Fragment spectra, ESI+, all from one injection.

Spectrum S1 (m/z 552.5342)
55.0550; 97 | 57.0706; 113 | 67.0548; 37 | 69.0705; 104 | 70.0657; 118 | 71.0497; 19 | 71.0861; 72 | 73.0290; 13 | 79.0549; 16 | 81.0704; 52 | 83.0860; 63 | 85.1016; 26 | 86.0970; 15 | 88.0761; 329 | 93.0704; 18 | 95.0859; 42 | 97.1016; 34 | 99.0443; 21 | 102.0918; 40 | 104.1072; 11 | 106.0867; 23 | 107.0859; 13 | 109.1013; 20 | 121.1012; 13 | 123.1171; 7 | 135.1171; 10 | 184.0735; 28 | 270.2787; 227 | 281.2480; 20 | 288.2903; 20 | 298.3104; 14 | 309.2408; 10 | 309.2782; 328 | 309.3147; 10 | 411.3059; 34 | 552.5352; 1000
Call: Best ion formula, uncertain: C35H70NO3+. Retention 3.5 min.
Peak formulas, by exact mass: 55.0550 C4H7+ | 57.0706 C4H9+ | 67.0548 C5H7+ | 69.0705 C5H9+ | 70.0657 C4H8N+ | 71.0497 C4H7O+ | 71.0861 C5H11+ | 79.0549 C6H7+ | 81.0704 C6H9+ | 83.0860 C6H11+ | 85.1016 C6H13+ | 86.0970 C5H12N+ | 88.0761 C4H10NO+ | 93.0704 C7H9+ | 95.0859 C7H11+ | 97.1016 C7H13+ | 99.0443 C5H7O2+ | 102.0918 C5H12NO+ | 106.0867 C4H12NO2+ | 107.0859 C8H11+ | 109.1013 C8H13+ | 270.2787 C17H36NO+ | 281.2480 C18H33O2+ | 288.2903 C17H38NO2+ | 298.3104 C19H40NO+ | 309.2782 C20H37O2+ | 552.5352 precursor

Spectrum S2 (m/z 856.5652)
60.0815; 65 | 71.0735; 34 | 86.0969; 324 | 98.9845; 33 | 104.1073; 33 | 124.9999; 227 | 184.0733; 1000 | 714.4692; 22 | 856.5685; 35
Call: By mass alone: 86.0969 C5H12N+, 60.0815 C3H10N+. Retention 3.5 min.

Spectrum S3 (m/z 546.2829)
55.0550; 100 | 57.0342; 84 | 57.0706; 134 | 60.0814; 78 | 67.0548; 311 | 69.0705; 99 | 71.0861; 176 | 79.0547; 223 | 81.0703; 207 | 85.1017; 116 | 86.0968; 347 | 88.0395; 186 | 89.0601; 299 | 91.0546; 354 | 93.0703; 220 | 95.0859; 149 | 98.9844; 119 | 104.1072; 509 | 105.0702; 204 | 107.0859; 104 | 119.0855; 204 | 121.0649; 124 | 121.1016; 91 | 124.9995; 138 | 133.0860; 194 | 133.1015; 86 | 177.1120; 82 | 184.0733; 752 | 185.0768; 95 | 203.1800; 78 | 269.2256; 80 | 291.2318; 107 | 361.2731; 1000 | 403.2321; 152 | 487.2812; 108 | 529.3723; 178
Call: Likely the lipid LPS 20:4 (C26H44NO9P, [M+H]+). Retention 3.5 min.
Peak formulas, by exact mass: 55.0550 C4H7+ | 57.0342 C3H5O+ | 57.0706 C4H9+ | 60.0814 C3H10N+ | 67.0548 C5H7+ | 69.0705 C5H9+ | 71.0861 C5H11+ | 79.0547 C6H7+ | 81.0703 C6H9+ | 85.1017 C6H13+ | 86.0968 C5H12N+ | 88.0395 C3H6NO2+ | 89.0601 C4H9O2+ | 91.0546 C7H7+ | 93.0703 C7H9+ | 95.0859 C7H11+ | 98.9844 H4O4P+ | 104.1072 C5H14NO+ | 105.0702 C8H9+ | 107.0859 C8H11+ | 119.0855 C9H11+ | 121.0649 C8H9O+ | 121.1016 C9H13+ | 124.9995 C2H6O4P+ | 133.0860 C6H13O3+ | 133.1015 C10H13+ | 177.1120 C8H17O4+ | 184.0733 C5H15NO4P+ | 203.1800 C15H23+ | 291.2318 C19H31O2+ | 361.2731 C23H37O3+ loss of C3H8NO6P | 487.2812 C25H44O7P+ loss of CHNO2

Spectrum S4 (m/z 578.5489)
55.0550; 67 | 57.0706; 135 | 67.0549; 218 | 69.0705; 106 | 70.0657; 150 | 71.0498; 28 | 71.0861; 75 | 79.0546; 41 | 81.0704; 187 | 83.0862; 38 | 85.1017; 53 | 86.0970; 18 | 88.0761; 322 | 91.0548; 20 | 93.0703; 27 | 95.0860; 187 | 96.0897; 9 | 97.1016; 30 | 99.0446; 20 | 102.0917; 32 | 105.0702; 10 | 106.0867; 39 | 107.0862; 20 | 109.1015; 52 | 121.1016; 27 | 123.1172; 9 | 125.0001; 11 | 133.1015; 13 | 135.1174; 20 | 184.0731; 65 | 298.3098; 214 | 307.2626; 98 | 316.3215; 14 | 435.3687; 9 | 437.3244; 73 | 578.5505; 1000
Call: Ion C37H72NO3+, likely [M]+ of C37H72NO3; structure open. Retention 3.5 min.
Peak formulas, by exact mass: 55.0550 C4H7+ | 57.0706 C4H9+ | 67.0549 C5H7+ | 69.0705 C5H9+ | 70.0657 C4H8N+ | 71.0498 C4H7O+ | 71.0861 C5H11+ | 79.0546 C6H7+ | 81.0704 C6H9+ | 83.0862 C6H11+ | 85.1017 C6H13+ | 86.0970 C5H12N+ | 88.0761 C4H10NO+ | 91.0548 C7H7+ | 93.0703 C7H9+ | 95.0860 C7H11+ | 97.1016 C7H13+ | 99.0446 C5H7O2+ | 102.0917 C5H12NO+ | 106.0867 C4H12NO2+ | 107.0862 C8H11+ | 109.1015 C8H13+ | 121.1016 C9H13+ | 133.1015 C10H13+ | 135.1174 C10H15+ | 298.3098 C19H40NO+ | 307.2626 C20H35O2+ | 316.3215 C19H42NO2+ | 578.5505 precursor
Chance of each structure for C37H72NO3 [M]+: CCCCCC=CCC=CCCCCCCCC(=O)OCC[N+](C)(CCO)CCCCCCCCCCCCCC (in silico) (15%) | none of these (85%)

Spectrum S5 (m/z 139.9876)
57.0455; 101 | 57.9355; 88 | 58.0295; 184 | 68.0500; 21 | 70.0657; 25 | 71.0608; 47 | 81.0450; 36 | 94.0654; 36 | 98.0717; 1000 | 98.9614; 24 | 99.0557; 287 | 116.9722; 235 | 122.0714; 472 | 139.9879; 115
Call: No annotation. Retention 3.6 min.

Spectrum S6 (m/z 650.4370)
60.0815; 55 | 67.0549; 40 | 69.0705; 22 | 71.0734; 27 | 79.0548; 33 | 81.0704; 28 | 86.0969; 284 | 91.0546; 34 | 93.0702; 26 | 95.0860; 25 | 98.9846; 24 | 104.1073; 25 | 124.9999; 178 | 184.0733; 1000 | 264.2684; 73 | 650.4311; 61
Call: Tentatively the lipid PC 25:1;O (C33H65NO9P, [M]+). Retention 3.6 min.
Peak formulas, by exact mass: 60.0815 C3H10N+ | 86.0969 C5H12N+ | 124.9999 C2H6O4P+ | 184.0733 C5H15NO4P+ | 264.2684 C18H34N+

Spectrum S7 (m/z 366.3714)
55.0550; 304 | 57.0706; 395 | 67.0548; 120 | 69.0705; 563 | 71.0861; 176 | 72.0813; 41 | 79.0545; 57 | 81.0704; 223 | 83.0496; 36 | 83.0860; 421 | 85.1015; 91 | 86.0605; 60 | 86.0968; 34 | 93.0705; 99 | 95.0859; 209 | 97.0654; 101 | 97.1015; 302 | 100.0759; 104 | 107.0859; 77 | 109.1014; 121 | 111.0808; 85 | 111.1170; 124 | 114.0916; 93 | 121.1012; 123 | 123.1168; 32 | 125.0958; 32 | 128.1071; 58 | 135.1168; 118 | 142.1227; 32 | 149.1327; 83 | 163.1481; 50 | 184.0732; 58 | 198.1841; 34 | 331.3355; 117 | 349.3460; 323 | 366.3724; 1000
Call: Ion C24H48NO+, likely [M+H]+ of C24H47NO; structure open. Class: Fatty Acyls. Retention 3.6 min.
Peak formulas, by exact mass: 55.0550 C4H7+ | 57.0706 C4H9+ | 67.0548 C5H7+ | 69.0705 C5H9+ | 71.0861 C5H11+ | 72.0813 C4H10N+ | 79.0545 C6H7+ | 81.0704 C6H9+ | 83.0496 C5H7O+ | 83.0860 C6H11+ | 85.1015 C6H13+ | 86.0605 C4H8NO+ | 86.0968 C5H12N+ | 93.0705 C7H9+ | 95.0859 C7H11+ | 97.0654 C6H9O+ | 97.1015 C7H13+ | 100.0759 C5H10NO+ | 107.0859 C8H11+ | 109.1014 C8H13+ | 111.0808 C7H11O+ | 111.1170 C8H15+ | 114.0916 C6H12NO+ | 121.1012 C9H13+ | 123.1168 C9H15+ | 125.0958 C8H13O+ | 128.1071 C7H14NO+ | 135.1168 C10H15+ | 142.1227 C8H16NO+ | 149.1327 C11H17+ | 163.1481 C12H19+ | 331.3355 C24H43+ loss of H2O + NH3 | 349.3460 C24H45O+ loss of NH3 | 366.3724 precursor

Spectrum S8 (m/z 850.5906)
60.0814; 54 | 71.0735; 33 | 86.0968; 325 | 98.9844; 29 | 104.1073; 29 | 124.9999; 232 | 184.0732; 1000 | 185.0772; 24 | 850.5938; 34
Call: Tentatively the lipid PC 40:6;O (C48H84NO9P, [M+H]+). Retention 3.6 min.
Peak formulas, by exact mass: 60.0814 C3H10N+ | 86.0968 C5H12N+ | 124.9999 C2H6O4P+ | 184.0732 C5H15NO4P+ | 850.5938 precursor

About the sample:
Source: Golden Syrian hamster
Acquired on: Q Exactive Plus
Preparation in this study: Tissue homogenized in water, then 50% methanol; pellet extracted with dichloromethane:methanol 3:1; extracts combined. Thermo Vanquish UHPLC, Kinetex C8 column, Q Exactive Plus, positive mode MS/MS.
Material: liver
Treatment: antibiotics
Method: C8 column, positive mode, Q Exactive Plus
Health: infected with Leishmania donovani
Project: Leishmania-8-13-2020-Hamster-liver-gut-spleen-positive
